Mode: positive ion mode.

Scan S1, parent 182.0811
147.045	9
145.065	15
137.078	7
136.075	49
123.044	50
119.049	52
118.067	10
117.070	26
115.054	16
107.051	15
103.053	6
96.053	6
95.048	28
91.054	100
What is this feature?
Likely Tyrosine, NC(Cc1ccc(O)cc1)C(=O)O (C9H11NO3, [M+H]+). Class: Carboxylic acids and derivatives. Confidence 0.87. It comes off at 21 s.
Fragment ions: 136.075 C8H10NO+ tyrosine immonium | 123.044 C7H7O2+ loss of C2H5NO | 119.049 C8H7O+ loss of CH5NO2 | 95.048 C6H7O+ from *c1ccc(O)cc1 | 91.054 C7H7+ benzyl/tropylium
Possible structures for C9H11NO3 [M+H]+ (probability): Tyrosine, NC(Cc1ccc(O)cc1)C(=O)O 0.87 | something else 0.13

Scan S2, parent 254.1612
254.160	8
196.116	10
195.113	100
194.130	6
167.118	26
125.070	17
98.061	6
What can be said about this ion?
Tentatively Verpacamide A, NC(N)=NCCCC1NC(=O)C2CCCN2C1=O or a related isomer (C11H19N5O2, [M+H]+). Class: Carboxylic acids and derivatives. Confidence 0.59. It comes off at 24 s.
Fragment ions: 254.160 C11H20N5O2+ precursor | 195.113 C10H15N2O2+ loss of CH5N3 | 194.130 C10H16N3O+ loss of CH4N2O | 167.118 C9H15N2O+ loss of C2H5N3O | 125.070 C6H9N2O+ | 98.061 C5H8NO+
Possible structures for C11H19N5O2 [M+H]+ (probability): Verpacamide A, NC(N)=NCCCC1NC(=O)C2CCCN2C1=O 0.59 | something else 0.41

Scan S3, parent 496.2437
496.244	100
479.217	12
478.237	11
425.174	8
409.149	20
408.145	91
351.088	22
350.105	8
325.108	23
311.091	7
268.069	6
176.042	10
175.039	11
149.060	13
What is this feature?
Likely formula C27H33N3O6 ([M+H]+, ion C27H34N3O6+). Confidence 0.76. It comes off at 225 s.
Fragment ions: 496.244 C27H34N3O6+ precursor | 479.217 C27H31N2O6+ loss of NH3 | 408.145 C23H22NO6+ loss of C4H12N2 | 325.108 C19H17O5+ | 311.091 C18H15O5+ | 175.039 C10H7O3+ | 149.060 C9H9O2+
Possible structures for C27H33N3O6 [M+H]+ (probability): COc1ccc2cc1Oc1cc(cc(OC)c1O)C=CC(=O)NCCCCNCCCNC(=O)C=C2 0.07 | COc1cc2cc(OC)c1C=CC(=O)NCCCCNCCCNC(=O)C=Cc1ccc(O)c(c1)O2 0.04 | COc1cc2ccc1Oc1cc(cc(OC)c1O)C=CC(=O)NCCCCNCCCNC(=O)C=C2 (in silico) 0.04 | something else 0.85

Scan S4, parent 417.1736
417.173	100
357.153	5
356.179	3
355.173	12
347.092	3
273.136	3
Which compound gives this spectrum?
Tentatively CCCC(C)OC1OC(COC(=O)CC(C)(O)CC(=O)O)C(O)C(O)C1O or a related isomer (C17H30O10, [M+Na]+). Confidence 0.51. It comes off at 231 s.
Fragment ions: 417.173 C17H30NaO10+ precursor | 357.153 C15H26NaO8+ loss of C2H4O2 | 355.173 C16H28NaO7+ loss of CH2O3
Possible structures for C17H30O10 [M+Na]+ (probability): CCCC(C)OC1OC(COC(=O)CC(C)(O)CC(=O)O)C(O)C(O)C1O 0.41 | something else 0.59

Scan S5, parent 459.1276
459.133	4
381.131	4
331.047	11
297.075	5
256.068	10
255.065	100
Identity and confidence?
Tentative formulas, best first: C17H24N4O9P+ (100% of fragment height). It comes off at 248 s.

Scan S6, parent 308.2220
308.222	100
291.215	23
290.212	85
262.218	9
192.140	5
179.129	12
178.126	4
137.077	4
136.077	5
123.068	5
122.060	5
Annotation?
Tentative composition C18H30NO3+. This spectrum alone may not be enough to confirm it. Confidence 0.70. It comes off at 283 s.
Fragment ions: 308.222 C18H30NO3+ precursor | 290.212 C18H28NO2+ loss of H2O | 136.077 C8H10NO+ | 122.060 C7H8NO+

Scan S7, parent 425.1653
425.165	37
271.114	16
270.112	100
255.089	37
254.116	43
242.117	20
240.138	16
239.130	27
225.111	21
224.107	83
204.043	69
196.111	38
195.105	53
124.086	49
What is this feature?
Tentative formulas, best first: C22H25N4O3S+ (92% of fragment height). By mass alone: 124.086 C6H10N3+. It comes off at 334 s.

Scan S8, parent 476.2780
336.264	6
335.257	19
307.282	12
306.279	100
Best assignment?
Likely the lipid LPE 18:3 (C23H42NO7P, [M+H]+). Confidence 0.85. It comes off at 388 s.
Fragment ions: 335.257 C21H35O3+ | 306.279 C20H36NO+

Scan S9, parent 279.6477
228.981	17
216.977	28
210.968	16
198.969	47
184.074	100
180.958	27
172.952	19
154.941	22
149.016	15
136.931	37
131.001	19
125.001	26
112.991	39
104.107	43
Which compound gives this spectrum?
Not annotated. It comes off at 408 s.

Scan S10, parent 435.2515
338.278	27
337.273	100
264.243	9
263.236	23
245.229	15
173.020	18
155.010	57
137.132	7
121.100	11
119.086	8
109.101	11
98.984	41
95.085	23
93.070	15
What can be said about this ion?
Tentatively the lipid LPA 18:2 (C21H39O7P, [M+H]+). Confidence 0.57. It comes off at 426 s.
Fragment ions: 337.273 C21H37O3+ loss of H3PO4 | 263.236 C18H31O+ | 173.020 C3H10O6P+ | 155.010 C3H8O5P+ | 137.132 C10H17+ | 119.086 C9H11+ | 109.101 C8H13+ | 98.984 H4O4P+ | 95.085 C7H11+ | 93.070 C7H9+

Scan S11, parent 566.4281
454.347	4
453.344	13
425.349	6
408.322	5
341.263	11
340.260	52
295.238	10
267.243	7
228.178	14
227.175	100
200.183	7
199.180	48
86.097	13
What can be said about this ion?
Tentatively Viscumamide, CCC(C)C1NC(=O)C(CC(C)C)NC(=O)C(C(C)CC)NC(=O)C(CC(C)C)NC(=O)C(CC(C)C)NC1=O or a related isomer (C30H55N5O5, [M+H]+). Class: Carboxylic acids and derivatives. Confidence 0.52. It comes off at 430 s.
Fragment ions: 453.344 C24H45N4O4+ | 425.349 C23H45N4O3+ | 408.322 C23H42N3O3+ | 340.260 C18H34N3O3+ | 295.238 C17H31N2O2+ | 267.243 C16H31N2O+ | 227.175 C12H23N2O2+ | 199.180 C11H23N2O+ | 86.097 C5H12N+
Possible structures for C30H55N5O5 [M+H]+ (probability): CC(C)CC1NC(=O)C(CC(C)C)NC(=O)C(CC(C)C)NC(=O)C(CC(C)C)NC(=O)C(CC(C)C)NC1=O 0.19 | Viscumamide, CCC(C)C1NC(=O)C(CC(C)C)NC(=O)C(C(C)CC)NC(=O)C(CC(C)C)NC(=O)C(CC(C)C)NC1=O 0.13 | Clavatustide C, CCC(C)C1NC(=O)C(CC(C)C)NC(=O)C(CC(C)C)NC(=O)C(CC(C)C)NC(=O)C(C(C)CC)NC1=O 0.07 | Cyclo-(L-Ile-Leu-Leu-Leu-Leu), CCC(C)C1NC(=O)C(CC(C)C)NC(=O)C(CC(C)C)NC(=O)C(CC(C)C)NC(=O)C(CC(C)C)NC1=O 0.07 | something else 0.54

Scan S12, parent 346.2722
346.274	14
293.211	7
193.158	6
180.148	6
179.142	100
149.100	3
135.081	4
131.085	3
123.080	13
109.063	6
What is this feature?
Tentatively the lipid NAE 18:2 (C20H37NO2, [M+Na]+). Another ion of the same compound would help confirm this. Confidence 0.62. It comes off at 462 s.
Fragment ions: 346.274 C20H37NNaO2+ precursor | 193.158 C13H21O+ | 179.142 C12H19O+ | 123.080 C8H11O+ | 109.063 C5H10NaO+

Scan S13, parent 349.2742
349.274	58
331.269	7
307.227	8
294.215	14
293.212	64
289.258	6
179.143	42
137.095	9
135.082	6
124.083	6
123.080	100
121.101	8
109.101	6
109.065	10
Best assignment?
Likely formula C22H36O3 ([M+H]+, ion C22H37O3+). Confidence 0.81. It comes off at 463 s.
Fragment ions: 349.274 C22H37O3+ precursor | 307.227 C19H31O3+ loss of C3H6 | 179.143 C12H19O+ | 123.080 C8H11O+ | 121.101 C9H13+ | 109.101 C8H13+ | 109.065 C7H9O+
Possible structures for C22H36O3 [M+H]+ (probability): CCCC=Cc1oc(CCCCCCCCCCC(=O)O)c(C)c1C 0.41 | something else 0.59

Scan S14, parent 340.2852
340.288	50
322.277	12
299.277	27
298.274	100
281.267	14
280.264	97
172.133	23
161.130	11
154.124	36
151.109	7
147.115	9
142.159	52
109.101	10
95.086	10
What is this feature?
Likely formula C20H37NO3 ([M+H]+, ion C20H38NO3+). Class: Fatty Acyls. Confidence 0.77. It comes off at 474 s.
Fragment ions: 340.288 C20H38NO3+ precursor | 298.274 C18H36NO2+ loss of C2H2O | 280.264 C18H34NO+ loss of C2H4O2 | 172.133 C9H18NO2+ | 154.124 C9H16NO+ | 142.159 C9H20N+ | 109.101 C8H13+ | 95.086 C7H11+

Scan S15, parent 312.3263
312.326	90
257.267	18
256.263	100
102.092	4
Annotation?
Likely formula C20H41NO ([M+H]+, ion C20H42NO+). Confidence 0.99. It comes off at 556 s.
Fragment ions: 312.326 C20H42NO+ precursor | 256.263 C16H34NO+ loss of C4H8 | 102.092 C5H12NO+
Possible structures for C20H41NO [M+H]+ (probability): Palmitamide, N-isobutyl-, CCCCCCCCCCCCCCCC(=O)NCC(C)C 0.09 | N-butylhexadecanamide, CCCCCCCCCCCCCCCC(=O)NCCCC 0.08 | something else 0.83

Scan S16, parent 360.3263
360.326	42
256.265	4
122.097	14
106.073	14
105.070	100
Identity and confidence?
[M+H]+ of C24H41NO; probably C16 0 N-Acyl 2-phenylethylamine, CCCCCCCCCCCCCCCC(=O)NCCc1ccccc1 or a near isomer. Class: Fatty Acyls. Confidence 0.80. It comes off at 563 s.
Fragment ions: 360.326 C24H42NO+ precursor | 122.097 C8H12N+ | 105.070 C8H9+
Possible structures for C24H41NO [M+H]+ (probability): C16 0 N-Acyl 2-phenylethylamine, CCCCCCCCCCCCCCCC(=O)NCCc1ccccc1 0.80 | something else 0.20

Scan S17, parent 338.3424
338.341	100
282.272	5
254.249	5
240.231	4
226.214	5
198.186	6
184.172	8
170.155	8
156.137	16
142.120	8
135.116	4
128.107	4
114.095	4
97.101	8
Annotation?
Likely formula C22H43NO ([M+H]+, ion C22H44NO+). It comes off at 563 s.

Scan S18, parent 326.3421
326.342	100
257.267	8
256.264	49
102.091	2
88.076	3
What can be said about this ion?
Likely formula C21H43NO ([M+H]+, ion C21H44NO+). Class: Fatty Acyls. Confidence 1.00. It comes off at 569 s.
Fragment ions: 326.342 C21H44NO+ precursor | 256.264 C16H34NO+ loss of C5H10 | 88.076 C4H10NO+
Possible structures for C21H43NO [M+H]+ (probability): amylamine-C16:0, CCCCCCCCCCCCCCCC(=O)NCCCCC 0.16 | N-(3-methylbutyl)hexadecanamide, CCCCCCCCCCCCCCCC(=O)NCCC(C)C 0.10 | CCCCCCCCCCCCCCCC(=O)NCC(C)CC (in silico) 0.06 | something else 0.68

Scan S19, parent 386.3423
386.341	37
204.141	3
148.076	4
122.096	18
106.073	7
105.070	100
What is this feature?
Tentatively the lipid FA 18:1 amide of phenethylamine (C26H43NO, [M+H]+). Confidence 0.52. It comes off at 569 s.
Fragment ions: 386.341 C26H44NO+ precursor | 148.076 C9H10NO+ | 122.096 C8H12N+ | 105.070 C8H9+

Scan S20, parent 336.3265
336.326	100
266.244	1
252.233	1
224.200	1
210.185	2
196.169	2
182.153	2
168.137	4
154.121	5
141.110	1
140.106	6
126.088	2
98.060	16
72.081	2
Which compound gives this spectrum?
Tentatively the lipid FA 18:1 amide of pyrrolidine (C22H41NO, [M+H]+). Confidence 0.55. It comes off at 570 s.
Fragment ions: 336.326 C22H42NO+ precursor | 252.233 C16H30NO+ loss of C6H12 | 224.200 C14H26NO+ | 210.185 C13H24NO+ | 196.169 C12H22NO+ | 182.153 C11H20NO+ | 168.137 C10H18NO+ | 98.060 C5H8NO+ | 72.081 C4H10N+

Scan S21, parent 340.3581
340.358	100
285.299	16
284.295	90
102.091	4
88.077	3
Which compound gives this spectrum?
Tentatively N-butyloctadecanamide, CCCCCCCCCCCCCCCCCC(=O)NCCCC or a related isomer (C22H45NO, [M+H]+). Confidence 0.51. It comes off at 590 s.
Fragment ions: 340.358 C22H46NO+ precursor | 284.295 C18H38NO+ loss of C4H8 | 102.091 C5H12NO+
Possible structures for C22H45NO [M+H]+ (probability): N-butyloctadecanamide, CCCCCCCCCCCCCCCCCC(=O)NCCCC 0.13 | something else 0.87

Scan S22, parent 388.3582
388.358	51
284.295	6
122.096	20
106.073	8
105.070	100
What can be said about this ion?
Tentatively N-(2-phenylethyl)octadecanamide, CCCCCCCCCCCCCCCCCC(=O)NCCc1ccccc1 or a related isomer (C26H45NO, [M+H]+). This structure is predicted, not taken from a compound database. Class: Fatty Acyls. Confidence 0.68. It comes off at 595 s.
Fragment ions: 388.358 C26H46NO+ precursor | 284.295 C18H38NO+ | 122.096 C8H12N+ | 105.070 C8H9+
Possible structures for C26H45NO [M+H]+ (probability): N-(2-phenylethyl)octadecanamide, CCCCCCCCCCCCCCCCCC(=O)NCCc1ccccc1 (in silico) 0.68 | something else 0.32

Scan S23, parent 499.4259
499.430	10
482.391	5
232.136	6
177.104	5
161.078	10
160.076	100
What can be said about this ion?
[M+H]+ of C32H54N2O2; probably N-behenoyl-5-hydroxytryptamide, CCCCCCCCCCCCCCCCCCCCCC(=O)NCCc1c[nH]c2ccc(O)cc12 or a near isomer. Class: Indoles and derivatives. Confidence 0.88. It comes off at 599 s.
Fragment ions: 499.430 C32H55N2O2+ precursor | 160.076 C10H10NO+
Possible structures for C32H54N2O2 [M+H]+ (probability): N-behenoyl-5-hydroxytryptamide, CCCCCCCCCCCCCCCCCCCCCC(=O)NCCc1c[nH]c2ccc(O)cc12 0.88 | something else 0.12

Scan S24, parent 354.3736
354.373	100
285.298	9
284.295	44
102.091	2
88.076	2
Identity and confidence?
Likely formula C23H47NO ([M+H]+, ion C23H48NO+). Class: Fatty Acyls. Confidence 1.00. It comes off at 604 s.
Fragment ions: 354.373 C23H48NO+ precursor | 284.295 C18H38NO+ loss of C5H10 | 102.091 C5H12NO+ | 88.076 C4H10NO+
Possible structures for C23H47NO [M+H]+ (probability): amylamine-C18:0, CCCCCCCCCCCCCCCCCC(=O)NCCCCC 0.30 | N-(3-methylbutyl)octadecanamide, CCCCCCCCCCCCCCCCCC(=O)NCCC(C)C 0.14 | CCCCCNC(=O)CCCCCCCCCCCCCCC(C)C (in silico) 0.05 | CCCCCCCCCCCCCCCCCC(=O)NCC(C)CC (in silico) 0.04 | something else 0.47

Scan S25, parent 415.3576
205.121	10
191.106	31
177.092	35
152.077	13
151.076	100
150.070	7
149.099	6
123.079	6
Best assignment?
Tentative composition C28H47O2+. Class: Prenol lipids. Confidence 0.87. It comes off at 618 s.
Fragment ions: 205.121 C13H17O2+ | 191.106 C12H15O2+ | 151.076 C9H11O2+
Possible structures for C28H46O2 [M+H]+ (probability): CC(C)=CCCC(C)CCCC(C)CCCC1(C)CCc2cc(O)c(C)c(C)c2O1 0.28 | CC(C)=CCCC(C)CCCC(C)CCCC1(C)CCc2c(C)c(O)cc(C)c2O1 0.13 | something else 0.59

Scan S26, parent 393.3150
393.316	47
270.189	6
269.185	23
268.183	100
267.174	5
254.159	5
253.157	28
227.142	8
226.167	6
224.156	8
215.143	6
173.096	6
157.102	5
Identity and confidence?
Tentative formulas, best first: C28H41O+ (52% of fragment height). If C28H41O+: assigned ions: 267.174 C19H23O+, 215.143 C15H19O+, 173.096 C12H13O+, 157.102 C12H13+. It comes off at 623 s.

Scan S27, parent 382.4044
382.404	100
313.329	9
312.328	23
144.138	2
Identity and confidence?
The ion is C25H52NO+. It comes off at 637 s.

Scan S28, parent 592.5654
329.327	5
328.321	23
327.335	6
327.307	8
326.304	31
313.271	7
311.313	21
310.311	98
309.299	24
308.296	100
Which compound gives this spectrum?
Tentatively 2-(octadecanoylamino)ethyl (Z)-octadec-9-enoate, CCCCCCCCC=CCCCCCCCC(=O)OCCNC(=O)CCCCCCCCCCCCCCCCC or a related isomer (C38H73NO3, [M+H]+). Class: Fatty Acyls. Confidence 0.56. It comes off at 641 s.
Fragment ions: 328.321 C20H42NO2+ | 326.304 C20H40NO2+ | 310.311 C20H40NO+ | 308.296 C20H38NO+
Possible structures for C38H73NO3 [M+H]+ (probability): 2-(octadecanoylamino)ethyl (Z)-octadec-9-enoate, CCCCCCCCC=CCCCCCCCC(=O)OCCNC(=O)CCCCCCCCCCCCCCCCC 0.56 | N-(2-hydroxyethyl)-N-[(Z)-octadec-9-enoyl]octadecanamide, CCCCCCCCC=CCCCCCCCC(=O)N(CCO)C(=O)CCCCCCCCCCCCCCCCC 0.08 | something else 0.36

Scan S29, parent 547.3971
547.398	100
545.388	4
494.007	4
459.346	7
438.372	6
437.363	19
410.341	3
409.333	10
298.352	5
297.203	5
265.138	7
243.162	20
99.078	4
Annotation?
Tentative composition C31H56NaO6+. A better scan would help confirm this. It comes off at 653 s.

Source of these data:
Source given for the study: food metagenome
Mass spectrometer: maXis
Material: torrone milk chocolate hazelnuts
Extract: ethanol-water (19:1)
Food source: complex
Method: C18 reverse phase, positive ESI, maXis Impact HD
Data set: GFOP - Food - Italy - Italy plate2
Keywords: food, Italy
